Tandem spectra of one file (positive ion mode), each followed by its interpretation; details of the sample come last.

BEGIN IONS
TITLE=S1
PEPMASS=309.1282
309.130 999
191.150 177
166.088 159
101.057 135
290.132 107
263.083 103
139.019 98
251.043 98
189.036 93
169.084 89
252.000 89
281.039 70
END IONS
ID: Tentative composition C14H22NaO6+. Another ion of the same compound would help confirm this. RT = 1.5 min

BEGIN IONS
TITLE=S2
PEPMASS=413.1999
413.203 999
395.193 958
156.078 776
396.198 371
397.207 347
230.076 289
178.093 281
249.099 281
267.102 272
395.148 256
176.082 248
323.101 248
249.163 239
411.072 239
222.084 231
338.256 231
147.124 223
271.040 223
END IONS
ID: Mass differences fit H2O to 395.193. Low-mass fragments fit 147.124 C5H15N4O+. No formula scored well. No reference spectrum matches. RT = 1.7 min

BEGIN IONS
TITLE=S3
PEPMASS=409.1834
188.071 999 C11H10NO2+
205.096 542 C11H13N2O2+
205.073 448 C9H9N4O2+
118.066 258 C8H8N+
198.033 250
206.102 241
189.071 224 C15H9+
227.073 215
297.137 207
215.056 198 C10H7N4O2+
251.122 164
369.086 164
234.885 155
207.800 112
END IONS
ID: Tentative composition C22H25N4O4+. A better scan would help confirm this. RT = 1.3 min

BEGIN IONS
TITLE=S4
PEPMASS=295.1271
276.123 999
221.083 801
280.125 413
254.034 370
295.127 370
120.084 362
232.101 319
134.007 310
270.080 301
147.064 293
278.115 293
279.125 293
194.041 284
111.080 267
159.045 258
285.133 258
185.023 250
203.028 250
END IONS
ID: Tentative composition C14H19N2O5+. A better scan would help confirm this. Some main peaks are unassigned, so the spectrum may be mixed. RT = 1.9 min

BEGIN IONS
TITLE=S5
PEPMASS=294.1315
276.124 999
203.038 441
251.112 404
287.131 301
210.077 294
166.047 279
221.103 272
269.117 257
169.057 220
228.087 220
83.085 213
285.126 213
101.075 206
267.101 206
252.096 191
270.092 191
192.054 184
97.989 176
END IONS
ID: Tentative composition C15H20NO5+. A better scan would help confirm this. Some main peaks are unassigned, so the spectrum may be mixed. RT = 2.0 min

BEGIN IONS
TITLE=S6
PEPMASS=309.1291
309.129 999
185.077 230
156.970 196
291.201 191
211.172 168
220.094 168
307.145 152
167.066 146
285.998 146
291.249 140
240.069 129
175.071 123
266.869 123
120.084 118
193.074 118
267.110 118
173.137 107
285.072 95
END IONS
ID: Tentative composition C14H22NaO6+. Another ion of the same compound would help confirm this. Some main peaks are unassigned, so the spectrum may be mixed. RT = 0.9 min

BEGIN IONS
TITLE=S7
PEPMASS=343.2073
183.098 999 C8H16NaO3+
173.056 127
265.077 110
318.049 95
183.025 89
303.099 89
115.092 86
114.093 83
183.192 77
184.100 74
105.035 71 C7H5O+
155.964 71
141.050 68 C5H10NaO3+
303.043 62
315.090 62
163.069 59
296.078 59
220.881 56
END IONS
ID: The ion is C16H32NaO6+. A better scan would help confirm this. RT = 1.4 min

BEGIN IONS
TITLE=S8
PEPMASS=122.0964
105.070 999 C8H9+
122.097 401 precursor
106.074 197
90.528 184
END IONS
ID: The ion is C8H12N+. Likely class: Benzene and substituted derivatives. RT = 0.9 min

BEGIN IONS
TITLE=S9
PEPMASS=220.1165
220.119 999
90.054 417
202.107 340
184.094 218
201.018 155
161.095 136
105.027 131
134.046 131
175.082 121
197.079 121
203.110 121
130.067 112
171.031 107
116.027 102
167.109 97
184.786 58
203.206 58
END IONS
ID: [M+H]+ of C9H17NO5; a weak lead is pantothenic acid, CC(C)(CO)C(O)C(=O)NCCC(=O)O or something close to it. RT = 0.9 min

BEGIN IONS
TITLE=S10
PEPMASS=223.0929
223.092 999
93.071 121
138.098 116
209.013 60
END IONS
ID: The ion is C10H16NaO4+. Another ion of the same compound would help confirm this. RT = 2.0 min

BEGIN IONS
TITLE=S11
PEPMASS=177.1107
141.091 999 C8H13O2+
156.038 342
97.064 298 C6H9O+
159.971 254
159.098 237
166.042 175
159.073 158
124.996 79
END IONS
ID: Tentative composition C8H17O4+. RT = 1.1 min.
Candidates for C8H16O4 [M+H]+, with the chance of each: 2,3,5,6-tetramethyl-1,4-dioxane-2,5-diol, CC1OC(C)(O)C(C)OC1(C)O 14%; 2-(hydroxymethyl)-2,4,5-trimethyloxolane-3,4-diol, CC1OC(C)(CO)C(O)C1(C)O 3%; not listed 83%

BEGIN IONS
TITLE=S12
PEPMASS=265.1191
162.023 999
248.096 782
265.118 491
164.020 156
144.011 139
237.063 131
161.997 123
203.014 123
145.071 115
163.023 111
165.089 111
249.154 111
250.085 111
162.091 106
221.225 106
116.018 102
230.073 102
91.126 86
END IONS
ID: Candidate ion formulas, none certain: C10H21N2O4S+ 0.30. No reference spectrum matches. RT = 1.0 min

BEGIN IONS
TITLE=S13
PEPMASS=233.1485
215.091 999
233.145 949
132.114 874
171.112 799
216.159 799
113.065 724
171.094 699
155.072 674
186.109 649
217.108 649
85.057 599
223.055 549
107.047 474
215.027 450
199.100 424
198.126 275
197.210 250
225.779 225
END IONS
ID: Tentative composition C10H21N2O4+. A better scan would help confirm this. RT = 0.9 min

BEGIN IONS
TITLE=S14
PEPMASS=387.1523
188.071 999 C11H10NO2+
205.097 893 C11H13N2O2+
205.048 558 C11H9O4+
206.106 234
224.059 229
180.986 212
146.059 201 C9H8NO+
187.775 190
133.100 184 C10H13+
225.109 179
190.069 145 C7H12NO5+
227.092 145 C11H15O5+
210.074 140 C10H12NO4+
189.073 134
305.997 134
385.247 134
159.095 117
348.142 112 C18H22NO6+
END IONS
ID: Tentative composition C20H23N2O6+. A better scan would help confirm this. RT = 1.3 min

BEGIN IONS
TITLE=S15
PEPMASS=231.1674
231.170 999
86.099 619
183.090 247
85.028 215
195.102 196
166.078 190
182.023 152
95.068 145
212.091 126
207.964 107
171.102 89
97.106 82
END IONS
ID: Tentative composition C11H23N2O3+. A better scan would help confirm this. Some main peaks are unassigned, so the spectrum may be mixed. RT = 1.0 min

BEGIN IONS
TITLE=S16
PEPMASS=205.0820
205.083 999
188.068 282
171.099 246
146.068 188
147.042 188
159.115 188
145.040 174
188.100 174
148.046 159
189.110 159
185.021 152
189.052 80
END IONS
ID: The ion is C10H14NaO3+. Another ion of the same compound would help confirm this. Some main peaks are unassigned, so the spectrum may be mixed. RT = 1.9 min

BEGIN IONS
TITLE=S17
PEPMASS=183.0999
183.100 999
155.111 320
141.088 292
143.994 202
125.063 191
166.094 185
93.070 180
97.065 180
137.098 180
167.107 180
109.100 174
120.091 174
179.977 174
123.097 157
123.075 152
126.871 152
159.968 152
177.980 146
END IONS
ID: The ion is C10H15O3+. A better scan would help confirm this. Some main peaks are unassigned, so the spectrum may be mixed. RT = 2.0 min

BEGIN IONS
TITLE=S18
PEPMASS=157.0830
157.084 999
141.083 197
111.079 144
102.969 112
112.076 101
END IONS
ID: Tentative composition C6H14NaO3+. A better scan would help confirm this. RT = 0.9 min

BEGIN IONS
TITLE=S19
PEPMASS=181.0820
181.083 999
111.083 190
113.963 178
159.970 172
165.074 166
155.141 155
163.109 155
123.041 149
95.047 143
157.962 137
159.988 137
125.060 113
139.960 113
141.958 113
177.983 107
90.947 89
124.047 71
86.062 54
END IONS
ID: Likely inorganic or metal-containing ion. A better scan would help confirm this. RT = 1.7 min

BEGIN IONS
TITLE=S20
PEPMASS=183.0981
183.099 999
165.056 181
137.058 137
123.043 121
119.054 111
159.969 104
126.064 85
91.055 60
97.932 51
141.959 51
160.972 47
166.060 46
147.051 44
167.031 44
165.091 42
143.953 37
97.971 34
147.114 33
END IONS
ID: Tentative composition C8H16NaO3+. A better scan would help confirm this. RT = 1.4 min

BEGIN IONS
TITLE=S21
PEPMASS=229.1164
229.116 999 precursor
183.113 842 C9H15N2O2+
84.046 377 C4H6NO+
118.080 258
211.097 245
99.043 226 C5H7O2+
212.094 195 C10H14NO4+
211.138 182
193.085 163
138.087 157
116.075 145
185.024 113
211.178 113
184.115 101
182.791 82
END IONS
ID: [M+H]+ of C10H16N2O4; a weak lead is Pyroglutamylvaline, CC(C)C(NC(=O)C1CCC(=O)N1)C(=O)O or something close to it. Likely class: Carboxylic acids and derivatives. RT = 1.4 min.
Candidates for C10H16N2O4 [M+H]+, with the chance of each: Pyroglutamylvaline, CC(C)C(NC(=O)C1CCC(=O)N1)C(=O)O 38%; not listed 62%

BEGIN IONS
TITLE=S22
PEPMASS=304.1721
113.060 999 C6H9O2+
211.063 336
219.084 310 C9H15O6+
86.095 248
114.035 239
143.032 230 C6H7O4+
197.183 230
287.151 221 C14H23O6+
285.076 212
169.017 141
202.124 88 C13H16NO+
232.994 53
END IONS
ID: Tentative composition C14H26NO6+. A better scan would help confirm this. RT = 1.0 min

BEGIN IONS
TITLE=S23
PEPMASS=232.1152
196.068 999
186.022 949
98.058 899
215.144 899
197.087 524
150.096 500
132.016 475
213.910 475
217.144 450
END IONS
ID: Tentative composition C10H18NO5+. A better scan would help confirm this. Some main peaks are unassigned, so the spectrum may be mixed. RT = 0.8 min

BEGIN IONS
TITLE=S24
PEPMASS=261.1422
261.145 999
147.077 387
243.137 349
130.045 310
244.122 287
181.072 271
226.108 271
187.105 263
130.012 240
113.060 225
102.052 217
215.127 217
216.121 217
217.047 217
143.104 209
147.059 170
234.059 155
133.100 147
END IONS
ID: Tentative composition C11H21N2O5+. A better scan would help confirm this. RT = 1.1 min

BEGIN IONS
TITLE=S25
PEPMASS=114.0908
114.092 999 precursor
97.028 154
97.065 94 C6H9O+
96.081 64 C6H10N+
END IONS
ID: Ion C6H12NO+, likely [M+H]+ of C6H11NO; structure open. RT = 1.4 min.
Candidates for C6H11NO [M+H]+, with the chance of each: 6-aminocyclohex-3-en-1-ol, NC1CC=CCC1O 7%; 6-methyl-1,2,3,6-tetrahydropyridin-2-ol, CC1C=CCC(O)N1 4%; 6-aminocyclohex-2-en-1-ol, NC1CCC=CC1O 4%; not listed 85%

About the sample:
Species: Homo sapiens
Mass spectrometer: maXis
Method: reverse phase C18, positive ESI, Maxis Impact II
Clinical group: healthy
Material: skin swab, armpit
Time: Week 3
Data set: Lululemon clothes study
